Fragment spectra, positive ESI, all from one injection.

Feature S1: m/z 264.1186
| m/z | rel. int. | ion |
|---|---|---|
| 132.0767 | 999 | C4H10N3O2+ |
| 264.1187 | 770 | C9H18N3O6+ precursor |
| 90.0554 | 253 | C3H8NO2+ |
Annotation: Tentatively Creatine riboside, CN(CC(=O)O)C(N)=NC1OC(CO)C(O)C1O (C9H17N3O6, [M+H]+). Estimated probability 0.50. Elutes at 55 s.
Chance of each structure for C9H17N3O6 [M+H]+: Creatine riboside, CN(CC(=O)O)C(N)=NC1OC(CO)C(O)C1O: 50% | CN(CC(=O)OC1OCC(O)C(O)C1O)C(=N)N (in silico): 3% | something else: 47%

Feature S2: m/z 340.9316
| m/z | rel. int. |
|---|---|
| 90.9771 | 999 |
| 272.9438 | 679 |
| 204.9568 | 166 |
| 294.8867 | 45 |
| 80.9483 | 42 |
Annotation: Likely inorganic or metal-containing ion. Estimated probability 0.80. Elutes at 46 s.

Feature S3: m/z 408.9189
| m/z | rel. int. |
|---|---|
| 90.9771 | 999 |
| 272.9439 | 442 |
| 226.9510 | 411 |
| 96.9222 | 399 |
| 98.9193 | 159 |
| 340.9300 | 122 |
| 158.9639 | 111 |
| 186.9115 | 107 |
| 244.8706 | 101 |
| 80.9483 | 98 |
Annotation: Likely inorganic or metal-containing ion. Estimated probability 0.80. Elutes at 46 s.

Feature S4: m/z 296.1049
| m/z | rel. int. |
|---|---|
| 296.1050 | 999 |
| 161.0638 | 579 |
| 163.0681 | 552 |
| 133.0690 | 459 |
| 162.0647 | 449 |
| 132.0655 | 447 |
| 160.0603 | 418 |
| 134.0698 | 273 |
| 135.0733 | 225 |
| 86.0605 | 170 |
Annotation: Fragments with one fitting formula: 132.0655 C5H10NO3+, 86.0605 C4H8NO+. Elutes at 59 s.

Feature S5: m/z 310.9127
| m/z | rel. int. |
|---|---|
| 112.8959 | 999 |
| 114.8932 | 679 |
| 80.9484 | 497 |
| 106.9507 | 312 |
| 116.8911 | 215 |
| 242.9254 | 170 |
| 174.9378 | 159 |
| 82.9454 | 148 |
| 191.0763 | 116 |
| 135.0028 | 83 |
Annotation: Likely inorganic or metal-containing ion. Estimated probability 0.80. Elutes at 48 s.

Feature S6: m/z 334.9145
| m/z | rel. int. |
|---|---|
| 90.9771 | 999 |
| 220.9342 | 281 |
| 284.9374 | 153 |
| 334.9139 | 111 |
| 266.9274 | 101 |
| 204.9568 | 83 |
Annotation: Likely inorganic or metal-containing ion. Estimated probability 0.80. Elutes at 45 s.

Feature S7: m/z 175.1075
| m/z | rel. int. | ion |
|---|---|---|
| 70.0658 | 999 | C4H8N+ |
| 112.0758 | 881 | C6H10NO+ |
| 86.0605 | 177 | C4H8NO+ |
| 116.0707 | 171 | C5H10NO2+ |
| 175.1073 | 147 | C7H15N2O3+ precursor |
| 129.1021 | 76 | C6H13N2O+ |
| 139.0387 | 68 |  |
| 166.0259 | 57 |  |
| 56.9655 | 42 |  |
Annotation: Likely formula C7H14N2O3 ([M+H]+, ion C7H15N2O3+). Estimated probability 0.82. Elutes at 60 s.

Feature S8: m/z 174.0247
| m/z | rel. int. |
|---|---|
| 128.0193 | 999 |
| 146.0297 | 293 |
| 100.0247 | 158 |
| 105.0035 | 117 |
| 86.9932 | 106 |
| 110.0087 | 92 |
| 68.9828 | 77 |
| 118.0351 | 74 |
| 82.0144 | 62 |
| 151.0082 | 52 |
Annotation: Reads as magnesium adduct ion (MgC4H8NO5+). Estimated probability 0.90. Elutes at 44 s.

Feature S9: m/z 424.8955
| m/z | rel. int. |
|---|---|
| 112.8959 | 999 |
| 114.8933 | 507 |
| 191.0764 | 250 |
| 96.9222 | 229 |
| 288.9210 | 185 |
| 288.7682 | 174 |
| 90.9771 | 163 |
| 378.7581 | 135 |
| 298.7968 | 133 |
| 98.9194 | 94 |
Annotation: Likely inorganic or metal-containing ion. Estimated probability 0.80. Elutes at 47 s.

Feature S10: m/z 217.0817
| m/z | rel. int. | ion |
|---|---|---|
| 102.0553 | 999 | C4H8NO2+ |
| 189.0867 | 779 | C7H13N2O4+ |
| 56.0503 | 333 | C3H6N+ |
| 143.0814 | 293 | C6H11N2O2+ |
| 217.0818 | 222 | C8H13N2O5+ precursor |
| 171.0762 | 101 | C7H11N2O3+ |
| 58.0659 | 92 | C3H8N+ |
| 70.0658 | 43 | C4H8N+ |
Annotation: Likely formula C8H12N2O5 ([M+H]+, ion C8H13N2O5+). Estimated probability 0.81. Elutes at 57 s.
Chance of each structure: 2-[4-(carboxymethyl)-3-oxopiperazin-1-yl]acetic acid, O=C(O)CN1CCN(CC(=O)O)C(=O)C1 as [M+H]+: 29% | Ethylenediaminetriacetic acid, O=C(O)CNCCN(CC(=O)O)CC(=O)O as [M+H-H2O]+: 18% | something else: 53%

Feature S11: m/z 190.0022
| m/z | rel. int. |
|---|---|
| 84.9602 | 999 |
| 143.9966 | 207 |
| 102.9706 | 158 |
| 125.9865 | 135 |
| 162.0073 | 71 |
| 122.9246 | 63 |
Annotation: Likely inorganic or metal-containing ion. Estimated probability 0.80. Elutes at 44 s.

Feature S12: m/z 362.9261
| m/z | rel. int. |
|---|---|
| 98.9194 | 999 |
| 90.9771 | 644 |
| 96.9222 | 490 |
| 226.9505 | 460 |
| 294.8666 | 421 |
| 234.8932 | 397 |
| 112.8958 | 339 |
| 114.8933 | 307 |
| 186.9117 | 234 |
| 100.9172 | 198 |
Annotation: Likely inorganic or metal-containing ion. Estimated probability 0.80. Elutes at 47 s.

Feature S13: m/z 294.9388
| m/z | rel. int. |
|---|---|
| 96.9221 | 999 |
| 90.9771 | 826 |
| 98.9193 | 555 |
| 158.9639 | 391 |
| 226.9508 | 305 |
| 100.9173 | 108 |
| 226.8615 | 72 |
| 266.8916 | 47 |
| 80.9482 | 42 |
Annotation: Likely inorganic or metal-containing ion. Estimated probability 0.80. Elutes at 47 s.

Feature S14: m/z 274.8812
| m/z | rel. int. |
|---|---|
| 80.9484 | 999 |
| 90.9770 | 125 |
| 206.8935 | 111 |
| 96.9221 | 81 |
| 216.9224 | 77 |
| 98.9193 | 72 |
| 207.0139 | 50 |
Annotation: Likely inorganic or metal-containing ion. Estimated probability 0.80. Elutes at 48 s.

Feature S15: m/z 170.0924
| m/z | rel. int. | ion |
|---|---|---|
| 124.0870 | 999 | C6H10N3+ |
| 170.0923 | 776 | C7H12N3O2+ precursor |
| 109.0762 | 394 | C6H9N2+ |
| 61.0404 | 393 |  |
| 96.0686 | 309 |  |
| 112.8960 | 192 |  |
| 98.9757 | 125 |  |
| 152.0513 | 121 |  |
| 126.1028 | 116 | C6H12N3+ |
| 152.0323 | 85 |  |
Annotation: [M+H]+ of C7H11N3O2; a weak lead is 1-Methyl-L-histidine, Cn1cnc(CC(N)C(=O)O)c1 or something close to it. Likely class: Carboxylic acids and derivatives. Estimated probability 0.59. Elutes at 51 s.
Chance of each structure: 1-Methyl-L-histidine, Cn1cnc(CC(N)C(=O)O)c1 as [M+H]+: 47% | 3-methylhistidine, C[n+]1c[nH]cc1CC(N)C(=O)O as [M+H]+: 8% | something else: 45%

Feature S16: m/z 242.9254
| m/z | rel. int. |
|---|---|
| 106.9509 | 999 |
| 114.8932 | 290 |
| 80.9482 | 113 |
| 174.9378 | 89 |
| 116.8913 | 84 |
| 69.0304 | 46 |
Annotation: Likely inorganic or metal-containing ion. Estimated probability 0.80. Elutes at 47 s.

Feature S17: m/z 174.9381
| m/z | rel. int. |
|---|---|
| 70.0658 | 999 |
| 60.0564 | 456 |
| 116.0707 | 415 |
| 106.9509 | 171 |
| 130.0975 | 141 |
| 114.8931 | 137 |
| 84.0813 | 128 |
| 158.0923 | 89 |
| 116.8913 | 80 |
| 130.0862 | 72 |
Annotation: Unassigned. Elutes at 47 s.

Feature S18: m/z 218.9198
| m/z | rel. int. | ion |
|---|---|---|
| 82.9454 | 999 | CHCl2+ |
| 90.9771 | 282 |  |
| 159.0503 | 132 |  |
| 177.0607 | 73 |  |
| 80.9484 | 58 |  |
Annotation: Best ion formula, uncertain: C3HCl2F3NaO2+. Estimated probability 0.58. Elutes at 48 s.
Chance of each structure for C3HCl2F3O2 [M+Na]+: dichloromethyl 2,2,2-trifluoroacetate, O=C(OC(Cl)Cl)C(F)(F)F: 36% | something else: 64%

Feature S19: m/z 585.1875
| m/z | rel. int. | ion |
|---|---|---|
| 293.0972 | 999 |  |
| 160.0603 | 660 | C6H10NO4+ |
| 132.0655 | 449 | C5H10NO3+ |
| 86.0605 | 102 | C4H8NO+ |
| 114.0552 | 59 | C5H8NO2+ |
| 88.0400 | 50 | C3H6NO2+ |
| 337.0611 | 43 | C8H17O14+ |
Annotation: Composition C20H33N4O16+; not identified further. Estimated probability 0.99. Elutes at 58 s.

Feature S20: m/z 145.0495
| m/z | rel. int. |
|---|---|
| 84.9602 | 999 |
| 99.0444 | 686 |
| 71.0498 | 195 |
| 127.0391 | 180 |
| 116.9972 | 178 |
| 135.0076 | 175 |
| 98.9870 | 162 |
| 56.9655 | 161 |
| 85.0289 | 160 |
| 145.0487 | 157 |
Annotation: Composition C6H9O4+; not identified further. Much of the strong signal is not assigned to this ion. Elutes at 54 s.

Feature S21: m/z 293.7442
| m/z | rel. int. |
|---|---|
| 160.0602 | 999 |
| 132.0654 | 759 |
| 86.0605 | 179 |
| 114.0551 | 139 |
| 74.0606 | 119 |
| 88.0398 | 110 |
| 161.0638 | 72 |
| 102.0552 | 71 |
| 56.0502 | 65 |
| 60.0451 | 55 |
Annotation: Fragments with one fitting formula: 88.0398 C3H6NO2+, 86.0605 C4H8NO+, 74.0606 C3H8NO+. Elutes at 59 s.

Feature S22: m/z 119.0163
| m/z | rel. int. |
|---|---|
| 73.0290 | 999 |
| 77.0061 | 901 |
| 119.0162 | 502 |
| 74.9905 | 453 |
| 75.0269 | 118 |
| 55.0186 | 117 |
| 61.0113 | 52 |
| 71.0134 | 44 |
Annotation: Losses from the precursor: C2H2O to 77.0061, CO2 to 75.0269. Ranked ion formulas (unconfirmed): C4H7O2S+ (score 0.67, explains 60%). Under C4H7O2S+: fragment formulas: 77.0061 C2H5OS+, 75.0269 C3H7S+, 74.9905 C2H3OS+, 73.0290 C3H5O2+, 71.0134 C3H3O2+, 61.0113 C2H5S+, 55.0186 C3H3O+. Elutes at 60 s.

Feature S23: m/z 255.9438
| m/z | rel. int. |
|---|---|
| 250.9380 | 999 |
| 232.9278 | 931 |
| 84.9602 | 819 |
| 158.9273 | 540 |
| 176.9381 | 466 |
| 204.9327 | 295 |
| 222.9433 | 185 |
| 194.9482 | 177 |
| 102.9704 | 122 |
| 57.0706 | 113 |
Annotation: Likely inorganic or metal-containing ion. Estimated probability 0.80. Elutes at 44 s.

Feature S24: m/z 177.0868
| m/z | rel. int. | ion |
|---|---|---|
| 102.0552 | 999 | C4H8NO2+ (*CCNCC(=O)O) |
| 56.0502 | 460 | C3H6N+ |
| 177.0868 | 177 | C6H13N2O4+ precursor |
| 131.0814 | 97 | C5H11N2O2+ |
| 160.0602 | 91 | C6H10NO4+ |
| 132.0654 | 65 | C5H10NO3+ |
| 159.0761 | 50 | C6H11N2O3+ |
Annotation: Likely Ethylenediaminediacetic acid, O=C(O)CNCCNCC(=O)O (C6H12N2O4, [M+H]+). Estimated probability 0.72. Elutes at 61 s.
Chance of each structure for C6H12N2O4 [M+H]+: Ethylenediaminediacetic acid, O=C(O)CNCCNCC(=O)O: 72% | 2-[2-aminoethyl(carboxymethyl)amino]acetic acid, NCCN(CC(=O)O)CC(=O)O: 11% | something else: 17%

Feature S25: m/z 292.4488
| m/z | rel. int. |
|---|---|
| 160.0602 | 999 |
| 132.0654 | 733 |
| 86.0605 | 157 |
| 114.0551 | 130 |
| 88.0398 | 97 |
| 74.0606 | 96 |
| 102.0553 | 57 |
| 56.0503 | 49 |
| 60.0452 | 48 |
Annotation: Fragments with one fitting formula: 88.0398 C3H6NO2+, 86.0605 C4H8NO+, 74.0606 C3H8NO+. Elutes at 59 s.

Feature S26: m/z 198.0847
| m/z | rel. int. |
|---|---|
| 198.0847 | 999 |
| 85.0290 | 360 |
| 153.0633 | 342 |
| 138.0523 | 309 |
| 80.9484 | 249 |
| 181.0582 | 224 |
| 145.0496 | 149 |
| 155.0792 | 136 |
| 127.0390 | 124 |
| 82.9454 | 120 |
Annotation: Losses from the precursor: NH3 to 181.0582, HNCO to 155.0792, CH3NO to 153.0633. Fragments with one fitting formula: 85.0290 C4H5O2+. Elutes at 53 s.

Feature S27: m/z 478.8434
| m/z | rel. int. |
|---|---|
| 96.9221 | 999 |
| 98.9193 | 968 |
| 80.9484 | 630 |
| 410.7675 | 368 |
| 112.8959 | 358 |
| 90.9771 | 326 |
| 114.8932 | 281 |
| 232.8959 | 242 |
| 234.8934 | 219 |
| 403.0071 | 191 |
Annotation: Likely inorganic or metal-containing ion. Estimated probability 0.80. Elutes at 48 s.

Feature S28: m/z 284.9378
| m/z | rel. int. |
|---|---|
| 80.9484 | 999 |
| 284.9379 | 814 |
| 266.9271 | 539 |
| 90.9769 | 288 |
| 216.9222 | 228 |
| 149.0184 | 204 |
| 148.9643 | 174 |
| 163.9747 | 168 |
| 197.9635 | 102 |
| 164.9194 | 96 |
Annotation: Likely inorganic or metal-containing ion. Estimated probability 0.80. Elutes at 45 s.

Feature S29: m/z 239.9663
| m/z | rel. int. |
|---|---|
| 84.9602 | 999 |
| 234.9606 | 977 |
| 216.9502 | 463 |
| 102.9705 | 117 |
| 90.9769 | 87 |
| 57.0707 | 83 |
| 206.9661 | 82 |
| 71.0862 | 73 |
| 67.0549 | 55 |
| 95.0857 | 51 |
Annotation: Likely inorganic or metal-containing ion. Estimated probability 0.80. Elutes at 45 s.

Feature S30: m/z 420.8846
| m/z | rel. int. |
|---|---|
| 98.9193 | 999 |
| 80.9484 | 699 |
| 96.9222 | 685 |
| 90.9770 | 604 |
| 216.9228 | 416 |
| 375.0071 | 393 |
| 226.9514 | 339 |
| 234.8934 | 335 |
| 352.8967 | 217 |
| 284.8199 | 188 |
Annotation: Likely inorganic or metal-containing ion. Estimated probability 0.80. Elutes at 47 s.

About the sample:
Sample origin: Homo sapiens
Study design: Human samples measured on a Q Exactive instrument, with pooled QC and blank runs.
Run details: method: Q Exactive
Project: data grenoble-08-06-2020-blabla
MassIVE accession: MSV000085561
